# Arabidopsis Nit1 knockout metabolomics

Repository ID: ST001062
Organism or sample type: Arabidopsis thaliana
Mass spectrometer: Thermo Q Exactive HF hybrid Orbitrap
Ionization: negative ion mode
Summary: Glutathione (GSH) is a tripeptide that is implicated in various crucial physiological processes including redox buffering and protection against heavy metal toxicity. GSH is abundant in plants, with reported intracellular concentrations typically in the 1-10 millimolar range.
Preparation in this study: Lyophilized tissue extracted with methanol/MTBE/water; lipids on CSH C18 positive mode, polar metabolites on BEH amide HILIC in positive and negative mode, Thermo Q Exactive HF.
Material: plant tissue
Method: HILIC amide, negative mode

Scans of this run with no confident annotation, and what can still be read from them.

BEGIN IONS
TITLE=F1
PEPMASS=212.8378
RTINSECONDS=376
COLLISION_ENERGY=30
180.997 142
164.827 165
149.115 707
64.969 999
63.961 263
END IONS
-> Likely inorganic or metal-containing ion. Confidence 0.65.

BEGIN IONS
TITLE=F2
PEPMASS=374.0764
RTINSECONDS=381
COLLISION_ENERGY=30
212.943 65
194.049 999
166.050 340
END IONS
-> Tentative formulas, best first: C11H22NO9P2-, score 0.68; C13H17N3O8P-, score 0.29. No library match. The spectrum may be mixed.

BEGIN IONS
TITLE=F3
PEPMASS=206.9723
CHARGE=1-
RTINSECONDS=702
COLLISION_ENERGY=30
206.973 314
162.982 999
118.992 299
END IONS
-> Precursor loses CO2 to 162.982. Tentative formulas, best first: C7H2F3O2S-, score 0.99. The first would be C7H3F3O2S as [M-H]-. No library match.
